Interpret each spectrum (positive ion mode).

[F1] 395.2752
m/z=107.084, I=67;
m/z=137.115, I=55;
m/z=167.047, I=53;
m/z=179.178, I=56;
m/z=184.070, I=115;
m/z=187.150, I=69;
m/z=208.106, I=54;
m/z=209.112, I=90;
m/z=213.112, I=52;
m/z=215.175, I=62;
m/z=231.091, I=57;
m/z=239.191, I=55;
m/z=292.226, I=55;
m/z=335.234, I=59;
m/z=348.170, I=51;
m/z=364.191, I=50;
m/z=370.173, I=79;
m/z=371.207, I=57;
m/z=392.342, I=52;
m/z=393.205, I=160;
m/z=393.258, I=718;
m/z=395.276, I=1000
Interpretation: No confident match or formula. Eluted at 6.5 min.

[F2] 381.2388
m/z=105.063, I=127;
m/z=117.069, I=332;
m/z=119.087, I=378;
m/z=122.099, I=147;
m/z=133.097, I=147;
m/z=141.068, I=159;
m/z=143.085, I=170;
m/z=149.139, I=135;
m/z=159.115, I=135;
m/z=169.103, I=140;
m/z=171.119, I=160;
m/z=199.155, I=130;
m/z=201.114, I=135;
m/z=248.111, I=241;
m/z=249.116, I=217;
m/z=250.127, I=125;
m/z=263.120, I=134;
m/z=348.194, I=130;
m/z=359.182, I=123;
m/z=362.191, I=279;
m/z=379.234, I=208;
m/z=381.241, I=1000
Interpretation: Best ion formula, uncertain: C23H34NaO3+. Another ion of the same compound would help confirm this. Eluted at 6.9 min.

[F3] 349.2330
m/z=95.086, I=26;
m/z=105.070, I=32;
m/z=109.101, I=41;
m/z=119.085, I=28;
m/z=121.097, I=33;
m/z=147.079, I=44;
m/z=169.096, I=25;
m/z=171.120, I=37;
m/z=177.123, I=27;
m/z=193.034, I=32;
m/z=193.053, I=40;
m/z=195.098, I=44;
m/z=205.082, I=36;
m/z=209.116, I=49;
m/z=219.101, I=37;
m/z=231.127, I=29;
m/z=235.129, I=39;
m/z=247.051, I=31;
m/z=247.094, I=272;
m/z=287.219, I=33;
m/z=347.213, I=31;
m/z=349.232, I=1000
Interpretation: Low-mass fragments fit 119.085 C9H11+, 109.101 C8H13+, 105.070 C8H9+, 95.086 C7H11+. Eluted at 6.3 min.

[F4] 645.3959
m/z=199.020, I=72 (C6H8NaO6+);
m/z=333.238, I=1000 (C19H34NaO3+);
m/z=334.242, I=209;
m/z=335.247, I=24;
m/z=351.252, I=29;
m/z=469.363, I=372 (C29H50NaO3+);
m/z=470.367, I=134;
m/z=471.367, I=24;
m/z=645.399, I=63 (C35H58NaO9+ (precursor))
Interpretation: C35H58NaO9+; most likely C35H58O9 as [M+Na]+. No structure assigned. A better scan would help confirm this. Confidence 0.91. Eluted at 6.9 min.

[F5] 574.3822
m/z=95.086, I=28;
m/z=123.116, I=42;
m/z=137.136, I=25;
m/z=146.982, I=715 (C2H5NaO4P+);
m/z=164.990, I=37;
m/z=240.102, I=25;
m/z=313.305, I=26;
m/z=344.198, I=32;
m/z=369.334, I=1000 (C23H45O3+);
m/z=370.336, I=235;
m/z=371.347, I=39;
m/z=391.315, I=35;
m/z=515.311, I=510 (C25H49NaO7P+);
m/z=516.309, I=143 (C24H48NNaO7P+);
m/z=517.313, I=27;
m/z=574.383, I=191 (C28H58NNaO7P+ (precursor))
Interpretation: C28H58NNaO7P+; most likely C28H58NO7P as [M+Na]+. No structure assigned. Confidence 0.82. Eluted at 6.5 min.
Candidates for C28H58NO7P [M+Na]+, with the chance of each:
- CC(C)CCCCCCCCCCCCCC(C)CC(=O)OCC(O)COP(=O)([O-])OCC[N+](C)(C)C, p=0.25
- CCCCCCCCCCCCCCCCOC(C)(C)C(COP(=O)([O-])OCC[N+](C)(C)C)OC(C)=O, p=0.08
- none of these, p=0.67

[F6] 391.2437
m/z=121.104, I=20;
m/z=145.094, I=22;
m/z=149.027, I=24;
m/z=149.129, I=17;
m/z=163.134, I=17 (C8H19O3+);
m/z=173.080, I=17 (C8H13O4+);
m/z=221.081, I=20;
m/z=225.162, I=19;
m/z=248.111, I=17;
m/z=281.223, I=19;
m/z=309.200, I=18;
m/z=317.204, I=17;
m/z=331.227, I=21 (C21H31O3+);
m/z=349.107, I=27;
m/z=349.196, I=400 (C18H30NaO5+);
m/z=350.211, I=70;
m/z=351.211, I=18 (C18H32NaO5+);
m/z=351.255, I=23 (C21H35O4+);
m/z=376.203, I=17;
m/z=389.214, I=37;
m/z=389.275, I=66;
m/z=391.243, I=1000 (C21H36NaO5+ (precursor))
Interpretation: Best ion formula, uncertain: C21H36NaO5+. Class: Fatty Acyls. Confidence 0.54. Eluted at 7.0 min.

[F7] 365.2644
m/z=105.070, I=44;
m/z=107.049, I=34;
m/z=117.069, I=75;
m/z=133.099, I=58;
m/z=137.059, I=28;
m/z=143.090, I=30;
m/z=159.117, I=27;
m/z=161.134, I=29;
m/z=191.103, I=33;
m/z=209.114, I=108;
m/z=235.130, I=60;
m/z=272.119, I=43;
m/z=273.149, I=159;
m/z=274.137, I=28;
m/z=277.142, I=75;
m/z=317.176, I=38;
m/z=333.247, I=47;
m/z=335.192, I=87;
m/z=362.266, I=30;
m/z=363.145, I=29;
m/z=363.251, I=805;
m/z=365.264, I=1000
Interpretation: Low-mass fragments fit 105.070 C8H9+. Ranked ion formulas (unconfirmed): C17H37N2O6+, score 0.14. Eluted at 7.0 min.

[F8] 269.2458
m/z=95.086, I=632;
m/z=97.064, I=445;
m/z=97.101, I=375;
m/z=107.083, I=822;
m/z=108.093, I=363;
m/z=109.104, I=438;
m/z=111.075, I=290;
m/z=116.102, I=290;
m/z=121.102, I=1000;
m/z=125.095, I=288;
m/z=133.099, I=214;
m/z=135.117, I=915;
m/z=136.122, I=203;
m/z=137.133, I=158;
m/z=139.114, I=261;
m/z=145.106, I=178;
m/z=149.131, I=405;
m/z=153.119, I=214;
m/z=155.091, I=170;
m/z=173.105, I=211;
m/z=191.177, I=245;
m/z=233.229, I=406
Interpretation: Best ion formula, uncertain: C17H33O2+. A better scan would help confirm this. Some main peaks are unassigned, so the spectrum may be mixed. Eluted at 7.4 min.

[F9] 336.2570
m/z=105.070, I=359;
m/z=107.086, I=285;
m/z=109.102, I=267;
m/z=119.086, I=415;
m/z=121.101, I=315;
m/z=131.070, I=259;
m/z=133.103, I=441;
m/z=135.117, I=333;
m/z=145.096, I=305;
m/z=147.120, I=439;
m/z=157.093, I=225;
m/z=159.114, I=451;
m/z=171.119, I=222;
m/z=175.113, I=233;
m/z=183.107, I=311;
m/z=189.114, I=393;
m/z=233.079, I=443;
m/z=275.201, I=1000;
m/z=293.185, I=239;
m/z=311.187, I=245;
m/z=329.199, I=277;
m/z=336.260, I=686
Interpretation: Low-mass fragments fit 145.096 C6H13N2O2+, 135.117 C10H15+, 121.101 C9H13+, 119.086 C9H11+, 109.102 C8H13+, 107.086 C8H11+, 105.070 C8H9+. Eluted at 7.1 min.

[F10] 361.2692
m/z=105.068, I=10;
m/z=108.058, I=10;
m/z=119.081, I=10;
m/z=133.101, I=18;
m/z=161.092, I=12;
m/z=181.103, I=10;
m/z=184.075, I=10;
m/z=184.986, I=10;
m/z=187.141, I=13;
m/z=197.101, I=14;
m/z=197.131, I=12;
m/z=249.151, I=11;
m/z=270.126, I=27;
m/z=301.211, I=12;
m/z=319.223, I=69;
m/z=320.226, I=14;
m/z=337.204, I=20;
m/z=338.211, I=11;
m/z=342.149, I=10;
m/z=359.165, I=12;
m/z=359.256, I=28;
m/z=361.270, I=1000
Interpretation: Best ion formula, uncertain: C21H38NaO3+. Another ion of the same compound would help confirm this. Eluted at 7.3 min.

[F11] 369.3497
m/z=95.086, I=417 (C7H11+);
m/z=105.068, I=285;
m/z=107.084, I=253 (C8H11+);
m/z=109.101, I=556 (C8H13+);
m/z=121.101, I=377 (C9H13+);
m/z=123.117, I=268 (C9H15+);
m/z=133.101, I=508 (C10H13+);
m/z=135.116, I=475 (C10H15+);
m/z=145.099, I=253;
m/z=147.120, I=709;
m/z=149.133, I=388 (C11H17+);
m/z=159.119, I=260;
m/z=161.133, I=1000 (C12H17+);
m/z=173.135, I=250;
m/z=175.148, I=562 (C13H19+);
m/z=189.161, I=458;
m/z=201.164, I=325 (C15H21+);
m/z=203.179, I=411 (C15H23+);
m/z=215.179, I=669 (C16H23+);
m/z=217.195, I=305 (C16H25+);
m/z=229.196, I=305 (C17H25+);
m/z=369.352, I=539 (C27H45+ (precursor))
Interpretation: Tentatively Cholesterol, CC(C)CCCC(C)C1CCC2C3CC=C4CC(O)CCC4(C)C3CCC12C or a related isomer (C27H46O, [M+H-H2O]+). Confidence 0.57. Eluted at 6.8 min.
Candidates, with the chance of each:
- 5-beta-cholestan-3-beta,6-beta-diol, CC(C)CCCC(C)C1CCC2C3CC(O)C4CC(O)CCC4(C)C3CCC12C as [M+H-2H2O]+, p=0.09
- 5beta-cholestane-3alpha,7alpha-diol, CC(C)CCCC(C)C1CCC2C3C(O)CC4CC(O)CCC4(C)C3CCC12C as [M+H-2H2O]+, p=0.07
- Cholesterol, CC(C)CCCC(C)C1CCC2C3CC=C4CC(O)CCC4(C)C3CCC12C as [M+H-H2O]+, p=0.03
- none of these, p=0.81

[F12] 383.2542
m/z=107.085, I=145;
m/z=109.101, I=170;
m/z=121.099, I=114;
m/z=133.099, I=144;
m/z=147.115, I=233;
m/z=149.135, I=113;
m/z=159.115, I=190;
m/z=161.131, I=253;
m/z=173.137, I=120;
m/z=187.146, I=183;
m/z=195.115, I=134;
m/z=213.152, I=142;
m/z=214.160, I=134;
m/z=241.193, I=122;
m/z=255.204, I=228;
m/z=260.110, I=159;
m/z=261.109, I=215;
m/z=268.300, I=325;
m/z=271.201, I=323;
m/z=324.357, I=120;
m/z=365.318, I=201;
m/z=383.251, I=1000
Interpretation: Low-mass fragments fit 109.101 C8H13+, 107.085 C8H11+. Eluted at 7.0 min.

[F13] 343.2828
m/z=95.085, I=1000 (C7H11+);
m/z=97.103, I=346;
m/z=105.067, I=187;
m/z=107.086, I=517 (C8H11+);
m/z=109.098, I=312;
m/z=119.082, I=163;
m/z=123.080, I=620 (C8H11O+);
m/z=125.096, I=322 (C8H13O+);
m/z=131.084, I=272;
m/z=133.102, I=196 (C10H13+);
m/z=135.082, I=156 (C9H11O+);
m/z=135.117, I=239 (C10H15+);
m/z=145.099, I=192;
m/z=149.133, I=164 (C11H17+);
m/z=153.131, I=202;
m/z=155.107, I=261 (C9H15O2+);
m/z=159.118, I=233 (C12H15+);
m/z=161.130, I=167;
m/z=183.137, I=234 (C11H19O2+);
m/z=187.139, I=165;
m/z=203.130, I=202;
m/z=261.221, I=213 (C18H29O+)
Interpretation: Best ion formula, uncertain: C20H39O4+. Confidence 0.54. Eluted at 7.2 min.

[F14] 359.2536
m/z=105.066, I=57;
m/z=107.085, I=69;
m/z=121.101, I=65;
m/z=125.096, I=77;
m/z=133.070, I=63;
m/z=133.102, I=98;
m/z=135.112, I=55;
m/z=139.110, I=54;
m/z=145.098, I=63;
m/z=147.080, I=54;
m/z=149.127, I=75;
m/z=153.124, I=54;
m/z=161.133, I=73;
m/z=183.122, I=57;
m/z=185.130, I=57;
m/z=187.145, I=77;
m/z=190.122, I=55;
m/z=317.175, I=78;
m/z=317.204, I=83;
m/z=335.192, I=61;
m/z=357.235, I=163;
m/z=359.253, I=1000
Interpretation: Low-mass fragments fit 161.133 C12H17+, 149.127 C6H17N2O2+, 135.112 C5H15N2O2+. Ranked ion formulas (unconfirmed): C18H35N2O5+, score 0.17. Eluted at 7.0 min.

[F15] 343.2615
m/z=105.069, I=397 (C8H9+);
m/z=117.068, I=723;
m/z=119.084, I=252;
m/z=121.103, I=153;
m/z=129.069, I=187 (C10H9+);
m/z=131.085, I=1000 (C10H11+);
m/z=133.101, I=322 (C10H13+);
m/z=143.084, I=207 (C11H11+);
m/z=145.102, I=734 (C11H13+);
m/z=147.117, I=268 (C11H15+);
m/z=157.105, I=242;
m/z=159.116, I=536 (C12H15+);
m/z=169.099, I=161;
m/z=171.117, I=314 (C13H15+);
m/z=173.133, I=585 (C13H17+);
m/z=181.100, I=157 (C14H13+);
m/z=183.116, I=190 (C14H15+);
m/z=185.132, I=224 (C14H17+);
m/z=187.147, I=347 (C14H19+);
m/z=201.166, I=280;
m/z=215.178, I=179 (C16H23+);
m/z=343.260, I=562 (C23H35O2+ (precursor))
Interpretation: Tentatively the lipid FA 22:6 methyl ester (C23H34O2, [M+H]+). Confidence 0.67. Eluted at 7.0 min.

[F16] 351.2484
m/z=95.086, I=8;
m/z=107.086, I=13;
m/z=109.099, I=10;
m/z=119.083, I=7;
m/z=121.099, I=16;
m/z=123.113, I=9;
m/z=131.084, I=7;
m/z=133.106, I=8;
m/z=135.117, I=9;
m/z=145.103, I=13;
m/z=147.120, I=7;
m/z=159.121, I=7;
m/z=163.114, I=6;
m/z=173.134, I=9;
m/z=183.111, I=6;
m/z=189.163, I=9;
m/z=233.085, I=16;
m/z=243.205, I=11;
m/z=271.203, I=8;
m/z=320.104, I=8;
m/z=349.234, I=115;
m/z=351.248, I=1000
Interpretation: Low-mass fragments fit 135.117 C10H15+, 107.086 C8H11+, 95.086 C7H11+. Eluted at 6.3 min.

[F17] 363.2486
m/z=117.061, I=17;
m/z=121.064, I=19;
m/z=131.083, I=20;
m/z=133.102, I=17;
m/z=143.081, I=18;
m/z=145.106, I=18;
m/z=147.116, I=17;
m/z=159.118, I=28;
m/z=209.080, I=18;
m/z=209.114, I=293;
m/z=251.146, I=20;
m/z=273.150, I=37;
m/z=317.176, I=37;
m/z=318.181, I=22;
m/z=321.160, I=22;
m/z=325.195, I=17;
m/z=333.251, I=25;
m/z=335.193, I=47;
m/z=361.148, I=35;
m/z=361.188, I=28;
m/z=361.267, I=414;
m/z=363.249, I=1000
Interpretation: Best ion formula, uncertain: C20H36NaO4+. A better scan would help confirm this. Eluted at 7.0 min.

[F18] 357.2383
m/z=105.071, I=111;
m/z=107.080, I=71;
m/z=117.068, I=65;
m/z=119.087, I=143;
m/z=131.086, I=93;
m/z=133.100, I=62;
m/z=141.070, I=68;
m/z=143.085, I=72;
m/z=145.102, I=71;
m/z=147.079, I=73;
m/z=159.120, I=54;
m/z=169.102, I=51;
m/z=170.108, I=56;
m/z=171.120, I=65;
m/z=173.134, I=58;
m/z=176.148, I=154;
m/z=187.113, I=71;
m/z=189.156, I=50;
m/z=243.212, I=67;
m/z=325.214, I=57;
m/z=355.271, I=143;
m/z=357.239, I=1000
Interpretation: Best ion formula, uncertain: C23H33O3+. A better scan would help confirm this. Eluted at 6.9 min.

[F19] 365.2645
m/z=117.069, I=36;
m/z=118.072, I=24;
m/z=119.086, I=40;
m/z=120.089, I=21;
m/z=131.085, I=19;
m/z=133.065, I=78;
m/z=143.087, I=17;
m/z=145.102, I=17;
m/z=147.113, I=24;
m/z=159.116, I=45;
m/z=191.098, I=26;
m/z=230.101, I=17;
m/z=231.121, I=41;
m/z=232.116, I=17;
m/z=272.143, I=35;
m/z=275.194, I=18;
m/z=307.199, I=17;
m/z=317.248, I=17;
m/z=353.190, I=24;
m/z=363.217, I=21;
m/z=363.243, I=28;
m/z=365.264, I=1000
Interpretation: Low-mass fragments fit 145.102 C11H13+, 119.086 C9H11+. Eluted at 6.4 min.

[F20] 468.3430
m/z=98.984, I=803 (H4O4P+);
m/z=104.112, I=69;
m/z=116.998, I=68;
m/z=124.013, I=70;
m/z=135.116, I=67 (C10H15+);
m/z=142.025, I=192;
m/z=149.101, I=73;
m/z=155.010, I=446 (C3H8O5P+);
m/z=173.021, I=297 (C3H10O6P+);
m/z=184.075, I=71;
m/z=189.154, I=64;
m/z=215.144, I=92 (C15H19O+);
m/z=294.314, I=129 (C20H40N+);
m/z=295.309, I=77;
m/z=327.323, I=205 (C21H43O2+);
m/z=328.323, I=82 (C20H42NO2+);
m/z=371.289, I=147;
m/z=425.303, I=273 (C21H46O6P+);
m/z=429.295, I=1000;
m/z=430.306, I=149;
m/z=447.315, I=102;
m/z=466.254, I=98
Interpretation: Best ion formula, uncertain: C23H51NO6P+. Confidence 0.80. Eluted at 6.5 min.

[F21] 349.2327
m/z=107.084, I=72;
m/z=119.079, I=72;
m/z=131.084, I=69;
m/z=133.097, I=76;
m/z=145.100, I=83 (C11H13+);
m/z=147.117, I=63 (C11H15+);
m/z=161.138, I=58;
m/z=163.112, I=87 (C11H15O+);
m/z=177.162, I=60;
m/z=180.141, I=99;
m/z=209.115, I=66;
m/z=212.169, I=132;
m/z=220.145, I=186;
m/z=221.112, I=291 (C11H18NaO3+);
m/z=231.125, I=86;
m/z=259.206, I=88 (C18H27O+);
m/z=261.144, I=1000 (C14H22NaO3+);
m/z=262.146, I=136;
m/z=276.231, I=84;
m/z=308.255, I=400;
m/z=318.240, I=65;
m/z=349.230, I=187 (C19H34NaO4+ (precursor))
Interpretation: C19H34NaO4+; most likely C19H34O4 as [M+Na]+. No structure assigned. A better scan would help confirm this. Confidence 0.75. Eluted at 6.9 min.

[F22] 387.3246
m/z=105.070, I=559 (C8H9+);
m/z=109.102, I=507 (C8H13+);
m/z=133.101, I=665 (C10H13+);
m/z=135.116, I=524 (C10H15+);
m/z=145.099, I=496;
m/z=147.118, I=966 (C11H15+);
m/z=159.117, I=965 (C12H15+);
m/z=161.133, I=1000 (C12H17+);
m/z=171.118, I=445 (C13H15+);
m/z=173.132, I=835 (C13H17+);
m/z=175.148, I=958 (C13H19+);
m/z=185.134, I=490;
m/z=187.148, I=780 (C14H19+);
m/z=189.162, I=502 (C14H21+);
m/z=199.148, I=855 (C15H19+);
m/z=201.162, I=712;
m/z=213.165, I=766;
m/z=215.178, I=572 (C16H23+);
m/z=241.194, I=506 (C18H25+);
m/z=255.210, I=454 (C19H27+);
m/z=367.333, I=660;
m/z=385.293, I=706
Interpretation: The ion is C26H43O2+. Class: Steroids and steroid derivatives. A better scan would help confirm this. Confidence 0.96. Eluted at 6.6 min.
Candidates, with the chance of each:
- CC(O)C(O)CCC(C)C1CCC2C3C(O)CC4CC(O)CCC4(C)C3CCC12C as [M+H-2H2O]+ (in silico), p=0.05
- CC(=O)C(C)CC(C)C1CCC2C3C(O)CC4CC(O)CCC4(C)C3CCC12C as [M+H-H2O]+, p=0.04
- CC(CCC(O)CCO)C1CCC2C3C(O)CC4CC(O)CCC4(C)C3CCC12C as [M+H-2H2O]+ (in silico), p=0.04
- none of these, p=0.87

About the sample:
Source given for the study: animalia
MS platform: maXis
Preparation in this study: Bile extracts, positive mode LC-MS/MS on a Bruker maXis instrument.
Method: positive mode LC-MS/MS, maXis
Material: bile
Data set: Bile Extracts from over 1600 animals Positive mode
Tags: Bile Acids, Animals, Bile Salts
